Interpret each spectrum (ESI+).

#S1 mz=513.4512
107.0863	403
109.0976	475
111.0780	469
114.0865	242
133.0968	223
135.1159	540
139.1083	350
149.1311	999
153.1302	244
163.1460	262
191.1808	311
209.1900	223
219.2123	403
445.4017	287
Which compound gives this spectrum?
Tentative composition C31H61O5+. Much of the strong signal is not assigned to this ion. It comes off at 9.0 min.

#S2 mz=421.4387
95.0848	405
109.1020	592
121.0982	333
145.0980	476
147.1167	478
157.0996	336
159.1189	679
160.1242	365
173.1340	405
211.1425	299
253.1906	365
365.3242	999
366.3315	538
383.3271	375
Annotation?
By mass alone: 147.1167 C11H15+, 109.1020 C8H13+. No confident formula. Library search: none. It comes off at 9.1 min.

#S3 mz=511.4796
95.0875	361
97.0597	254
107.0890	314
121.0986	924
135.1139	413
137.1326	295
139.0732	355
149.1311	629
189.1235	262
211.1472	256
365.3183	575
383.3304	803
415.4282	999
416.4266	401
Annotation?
By mass alone: 137.1326 C10H17+. No confident formula. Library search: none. It comes off at 9.1 min.

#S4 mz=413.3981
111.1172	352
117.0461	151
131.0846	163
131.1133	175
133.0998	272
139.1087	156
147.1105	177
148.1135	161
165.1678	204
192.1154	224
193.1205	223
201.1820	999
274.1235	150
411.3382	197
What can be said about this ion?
Tentative composition C26H53O3+. Much of the strong signal is not assigned to this ion. It comes off at 9.1 min.

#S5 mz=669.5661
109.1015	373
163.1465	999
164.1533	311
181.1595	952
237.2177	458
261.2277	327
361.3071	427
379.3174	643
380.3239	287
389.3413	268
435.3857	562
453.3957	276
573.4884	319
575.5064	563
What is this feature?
Tentative composition C40H77O7+. It comes off at 9.2 min.
Annotated peaks: 575.5064: C37H67O4+ (C3H10O3 lost); 573.4884: C37H65O4+ (C3H12O3 lost); 453.3957: C28H53O4+; 435.3857: C28H51O3+; 379.3174: C24H43O3+; 361.3071: C24H41O2+; 181.1595: C12H21O+; 163.1465: C12H19+; 109.1015: C8H13+

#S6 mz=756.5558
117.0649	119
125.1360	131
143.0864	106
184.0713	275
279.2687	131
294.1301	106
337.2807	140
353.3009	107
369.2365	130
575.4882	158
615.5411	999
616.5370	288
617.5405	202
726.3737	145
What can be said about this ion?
Tentative composition C42H79NO8P+. It comes off at 9.2 min.

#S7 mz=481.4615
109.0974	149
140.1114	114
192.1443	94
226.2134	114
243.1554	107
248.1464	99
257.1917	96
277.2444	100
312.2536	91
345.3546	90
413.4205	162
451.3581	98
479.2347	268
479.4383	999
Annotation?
No confident formula. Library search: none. It comes off at 9.4 min.

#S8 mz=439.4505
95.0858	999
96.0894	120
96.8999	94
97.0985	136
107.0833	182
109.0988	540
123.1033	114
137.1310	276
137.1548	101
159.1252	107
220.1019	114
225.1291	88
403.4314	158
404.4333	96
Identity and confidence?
Tentative composition C29H59O2+. Class: Fatty Acyls. It comes off at 9.4 min.
Possible structures for C29H58O2 [M+H]+ (probability): Nonacosylic acid, CCCCCCCCCCCCCCCCCCCCCCCCCCCCC(=O)O 0.07; 16-hydroxynonacosan-10-one, CCCCCCCCCCCCCC(O)CCCCCC(=O)CCCCCCCCC 0.03; none of these 0.90
Annotated peaks: 403.4314: C29H55+ (2 H2O lost); 137.1310: C10H17+; 95.0858: C7H11+

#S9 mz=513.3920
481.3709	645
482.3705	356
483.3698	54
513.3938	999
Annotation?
Tentative composition C31H54NaO4+. It comes off at 9.4 min.

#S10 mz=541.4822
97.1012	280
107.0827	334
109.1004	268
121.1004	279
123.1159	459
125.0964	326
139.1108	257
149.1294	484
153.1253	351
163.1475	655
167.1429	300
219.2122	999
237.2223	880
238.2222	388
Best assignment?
Tentative composition C33H65O5+. This scan alone may not settle the call. It comes off at 9.4 min.

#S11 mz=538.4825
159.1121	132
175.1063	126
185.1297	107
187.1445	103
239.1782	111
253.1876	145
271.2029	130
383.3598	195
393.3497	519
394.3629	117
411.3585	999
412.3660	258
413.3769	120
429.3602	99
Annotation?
Tentative composition C33H64NO4+. Much of the strong signal is not assigned to this ion. It comes off at 9.6 min.

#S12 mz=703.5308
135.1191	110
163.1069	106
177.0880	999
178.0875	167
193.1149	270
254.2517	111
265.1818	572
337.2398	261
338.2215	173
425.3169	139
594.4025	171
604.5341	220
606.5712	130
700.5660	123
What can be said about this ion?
No confident formula. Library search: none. It comes off at 9.7 min.

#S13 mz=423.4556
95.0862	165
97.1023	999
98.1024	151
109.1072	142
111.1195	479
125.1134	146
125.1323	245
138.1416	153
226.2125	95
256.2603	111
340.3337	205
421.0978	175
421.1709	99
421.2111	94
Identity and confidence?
By mass alone: 125.1323 C9H17+, 97.1023 C7H13+, 95.0862 C7H11+. No confident formula. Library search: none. It comes off at 9.9 min.

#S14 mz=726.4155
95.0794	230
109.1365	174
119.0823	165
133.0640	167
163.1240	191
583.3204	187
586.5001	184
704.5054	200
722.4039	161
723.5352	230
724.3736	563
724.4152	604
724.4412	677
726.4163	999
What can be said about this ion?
No confident formula. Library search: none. It comes off at 10.1 min.

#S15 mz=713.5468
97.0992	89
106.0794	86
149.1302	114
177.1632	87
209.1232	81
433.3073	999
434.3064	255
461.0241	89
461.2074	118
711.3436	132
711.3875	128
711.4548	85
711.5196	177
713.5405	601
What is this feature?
A weak lead: PA 38:1, C41H79O8P, [M+H-H2O]+. It comes off at 10.2 min.
Annotated peaks: 713.5405: precursor; 433.3073: C23H46O5P+; 177.1632: C13H21+

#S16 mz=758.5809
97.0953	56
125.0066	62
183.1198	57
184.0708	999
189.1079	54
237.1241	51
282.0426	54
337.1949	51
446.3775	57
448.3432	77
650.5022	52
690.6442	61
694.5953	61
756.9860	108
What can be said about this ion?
A weak lead: SM 36:4;O3, C41H77N2O7P, [M+NH4]+. It comes off at 10.6 min.
Annotated peaks: 448.3432: C27H46NO4+; 184.0708: C7H10N3O3+

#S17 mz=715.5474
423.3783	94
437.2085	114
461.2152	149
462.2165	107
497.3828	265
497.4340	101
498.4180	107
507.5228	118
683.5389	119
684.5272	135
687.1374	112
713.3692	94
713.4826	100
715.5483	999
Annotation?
Tentative composition C42H76NaO7+. This ion alone may not settle the call. It comes off at 10.9 min.

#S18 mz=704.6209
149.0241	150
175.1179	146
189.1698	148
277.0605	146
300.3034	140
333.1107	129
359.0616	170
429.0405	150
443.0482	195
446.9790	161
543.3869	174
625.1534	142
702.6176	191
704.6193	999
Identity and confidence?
Tentative composition C42H83NNaO5+. This ion alone may not settle the call. Much of the strong signal is not assigned to this ion. It comes off at 11.9 min.

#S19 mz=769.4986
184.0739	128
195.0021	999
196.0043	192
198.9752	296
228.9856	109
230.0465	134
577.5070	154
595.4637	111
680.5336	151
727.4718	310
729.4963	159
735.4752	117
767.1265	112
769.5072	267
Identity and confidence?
Tentative composition C40H75NaO10P+. It comes off at 12.0 min.
Annotated peaks: 228.9856: C6H7NaO6P+; 198.9752: C5H5NaO5P+; 195.0021: C3H9NaO6P+

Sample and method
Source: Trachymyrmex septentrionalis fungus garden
Acquired on: maXis
Material: fungus garden
Extract: DCM:MeOH 2:1
Method: C18 UHPLC, maXis Q-TOF ESI
Project: 20180213 NSF FGA metadata MassIVE
